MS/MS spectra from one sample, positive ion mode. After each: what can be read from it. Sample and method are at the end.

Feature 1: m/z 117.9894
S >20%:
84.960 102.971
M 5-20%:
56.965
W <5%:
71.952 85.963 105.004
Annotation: Reads as inorganic or metal-containing ion. Retention 27.5 min.

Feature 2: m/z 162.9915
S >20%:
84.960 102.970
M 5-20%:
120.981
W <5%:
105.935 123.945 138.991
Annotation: Reads as inorganic or metal-containing ion. Retention 27.4 min.

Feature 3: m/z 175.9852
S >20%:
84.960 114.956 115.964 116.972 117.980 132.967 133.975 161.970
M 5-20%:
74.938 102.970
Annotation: Reads as inorganic or metal-containing ion. Retention 27.5 min.

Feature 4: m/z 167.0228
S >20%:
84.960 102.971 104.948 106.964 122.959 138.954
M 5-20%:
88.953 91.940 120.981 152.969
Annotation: Reads as inorganic or metal-containing ion. Retention 27.5 min.

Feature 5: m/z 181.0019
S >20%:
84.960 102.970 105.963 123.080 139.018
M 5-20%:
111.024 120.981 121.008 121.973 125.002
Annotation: Reads as calcium adduct ion (CaC4H8NO3Na+). Retention 27.4 min.

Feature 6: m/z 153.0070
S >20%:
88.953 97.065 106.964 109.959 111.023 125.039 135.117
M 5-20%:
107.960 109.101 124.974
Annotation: No annotation. Retention 27.5 min.

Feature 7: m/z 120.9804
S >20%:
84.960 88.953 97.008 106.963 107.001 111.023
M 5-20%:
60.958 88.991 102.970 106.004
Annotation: Neutral losses: 2 H2O to 84.960, C2H4O2 to 60.958. Retention 27.6 min.

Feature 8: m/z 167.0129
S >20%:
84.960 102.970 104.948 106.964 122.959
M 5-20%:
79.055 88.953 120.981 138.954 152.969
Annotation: Reads as inorganic or metal-containing ion. Retention 27.6 min.

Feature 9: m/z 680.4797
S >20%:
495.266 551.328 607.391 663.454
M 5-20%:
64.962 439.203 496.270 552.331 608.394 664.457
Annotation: [M+NH4]+ of C42H63O4P; best candidate, uncertain: Tris(2,4-di-tert-butylphenyl)phosphate, CC(C)(C)c1ccc(OP(=O)(Oc2ccc(C(C)(C)C)cc2C(C)(C)C)Oc2ccc(C(C)(C)C)cc2C(C)(C)C)c(C(C)(C)C)c1. Class: Organic phosphoric acids and derivatives. Retention 27.4 min.
Structure candidates for C42H63O4P [M+NH4]+, most likely first: 0.54 Tris(2,4-di-tert-butylphenyl)phosphate, CC(C)(C)c1ccc(OP(=O)(Oc2ccc(C(C)(C)C)cc2C(C)(C)C)Oc2ccc(C(C)(C)C)cc2C(C)(C)C)c(C(C)(C)C)c1; 0.46 other

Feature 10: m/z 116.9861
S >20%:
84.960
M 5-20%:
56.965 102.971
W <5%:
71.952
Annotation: Reads as inorganic or metal-containing ion. Retention 27.4 min.

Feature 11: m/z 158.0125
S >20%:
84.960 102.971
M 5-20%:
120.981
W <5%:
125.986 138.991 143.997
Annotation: Reads as calcium adduct ion (CaC4H8NO3+). Retention 27.4 min.

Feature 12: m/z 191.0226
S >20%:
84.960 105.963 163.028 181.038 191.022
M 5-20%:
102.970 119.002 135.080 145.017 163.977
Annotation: Reads as calcium adduct ion (CaC5H11O5+). Retention 27.6 min.

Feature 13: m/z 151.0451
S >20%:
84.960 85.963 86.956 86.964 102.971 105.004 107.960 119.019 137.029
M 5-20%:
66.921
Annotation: Neutral losses: CH4O to 119.019, C2H6O to 105.004. Retention 27.5 min.

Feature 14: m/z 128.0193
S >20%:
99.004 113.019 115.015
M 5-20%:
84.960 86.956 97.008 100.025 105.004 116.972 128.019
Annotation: Not annotated. Retention 27.5 min.

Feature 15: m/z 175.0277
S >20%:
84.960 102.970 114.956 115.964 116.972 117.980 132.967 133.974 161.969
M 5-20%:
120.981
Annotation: Reads as inorganic or metal-containing ion. Retention 27.5 min.

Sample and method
Source: Pavona decussata
MS platform: ThermoTM Q-ExactiveTM mass spectrometer
Preparation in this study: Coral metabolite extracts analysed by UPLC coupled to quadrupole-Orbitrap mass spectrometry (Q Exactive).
Run details: material: coral
Project: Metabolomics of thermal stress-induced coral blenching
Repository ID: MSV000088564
